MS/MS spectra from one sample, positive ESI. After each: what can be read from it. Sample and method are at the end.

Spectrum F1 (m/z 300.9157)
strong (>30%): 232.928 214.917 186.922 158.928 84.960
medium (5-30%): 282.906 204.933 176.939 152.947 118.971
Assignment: Reads as inorganic or metal-containing ion. (p = 0.65) The spectrum may be mixed. Elutes at 0.8 min. CE 35.

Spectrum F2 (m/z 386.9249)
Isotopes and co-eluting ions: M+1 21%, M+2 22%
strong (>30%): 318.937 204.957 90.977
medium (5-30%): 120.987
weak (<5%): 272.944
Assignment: Reads as inorganic or metal-containing ion. (p = 0.80). Elutes at 0.8 min. CE 35.

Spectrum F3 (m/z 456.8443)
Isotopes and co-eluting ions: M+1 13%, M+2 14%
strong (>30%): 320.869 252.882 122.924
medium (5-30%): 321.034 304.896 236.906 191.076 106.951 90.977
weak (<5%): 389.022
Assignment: Reads as inorganic or metal-containing ion. (p = 0.80). Elutes at 0.8 min. CE 35.

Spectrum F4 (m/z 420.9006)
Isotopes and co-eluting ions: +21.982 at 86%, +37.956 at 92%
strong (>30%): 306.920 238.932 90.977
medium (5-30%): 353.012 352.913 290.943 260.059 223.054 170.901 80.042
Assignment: Reads as inorganic or metal-containing ion. (p = 0.65). Elutes at 0.8 min. CE 35.

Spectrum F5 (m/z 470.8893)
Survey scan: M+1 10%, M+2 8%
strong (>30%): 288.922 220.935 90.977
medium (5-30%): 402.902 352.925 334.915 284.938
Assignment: Reads as inorganic or metal-containing ion. (p = 0.80). Elutes at 0.8 min. CE 35.

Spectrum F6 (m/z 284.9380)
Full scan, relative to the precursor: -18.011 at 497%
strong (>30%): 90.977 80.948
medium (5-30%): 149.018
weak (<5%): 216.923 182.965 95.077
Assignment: Reads as inorganic or metal-containing ion. (p = 0.80). Elutes at 0.8 min. CE 35.

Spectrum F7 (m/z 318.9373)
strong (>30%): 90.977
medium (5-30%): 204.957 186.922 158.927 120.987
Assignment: Reads as inorganic or metal-containing ion. (p = 0.80). Elutes at 0.8 min. CE 35.

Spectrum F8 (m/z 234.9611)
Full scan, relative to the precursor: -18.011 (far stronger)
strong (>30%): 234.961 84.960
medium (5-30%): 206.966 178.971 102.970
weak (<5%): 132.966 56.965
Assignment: Reads as inorganic or metal-containing ion. (p = 0.80). Elutes at 0.8 min. CE 35.

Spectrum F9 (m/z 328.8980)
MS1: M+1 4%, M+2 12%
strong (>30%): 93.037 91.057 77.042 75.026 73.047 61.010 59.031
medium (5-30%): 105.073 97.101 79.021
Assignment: Small ions: 97.101 C7H13+. No formula scored well. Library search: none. Elutes at 0.8 min. CE 35.

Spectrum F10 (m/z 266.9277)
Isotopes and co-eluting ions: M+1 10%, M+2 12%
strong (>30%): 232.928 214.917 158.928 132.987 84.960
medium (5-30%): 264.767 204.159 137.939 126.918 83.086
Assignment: Reads as inorganic or metal-containing ion. (p = 0.65). Elutes at 0.8 min. CE 35.

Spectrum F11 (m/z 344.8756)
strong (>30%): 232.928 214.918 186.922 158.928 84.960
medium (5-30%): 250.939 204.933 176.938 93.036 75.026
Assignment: Reads as inorganic or metal-containing ion. (p = 0.80). Elutes at 0.8 min. CE 35.

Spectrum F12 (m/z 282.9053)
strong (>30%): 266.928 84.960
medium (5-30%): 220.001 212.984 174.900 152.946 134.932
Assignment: Reads as inorganic or metal-containing ion. (p = 0.65). Elutes at 0.8 min. CE 35.

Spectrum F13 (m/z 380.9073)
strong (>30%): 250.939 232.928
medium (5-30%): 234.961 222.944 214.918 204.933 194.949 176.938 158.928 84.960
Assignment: Reads as inorganic or metal-containing ion. (p = 0.80). Elutes at 0.8 min. CE 35.

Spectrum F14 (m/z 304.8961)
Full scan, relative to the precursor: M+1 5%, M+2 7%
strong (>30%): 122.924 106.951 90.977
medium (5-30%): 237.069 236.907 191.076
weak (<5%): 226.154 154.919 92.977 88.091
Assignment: Reads as inorganic or metal-containing ion. (p = 0.80). Elutes at 0.8 min. CE 35.

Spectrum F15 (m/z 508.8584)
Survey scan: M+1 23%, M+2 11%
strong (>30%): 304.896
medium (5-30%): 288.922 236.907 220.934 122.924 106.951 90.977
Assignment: Reads as inorganic or metal-containing ion. (p = 0.80). Elutes at 0.8 min. CE 35.

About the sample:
Acquired on: Thermo Orbitrap ID-X tribrid
Run type: pooled QC
Run details: chromatography: Reversed phase; Thermo Accucore C18 (100 2.1mm, 2.6um); material: Blood (plasma)
Title: Metabolomics of COVID patients
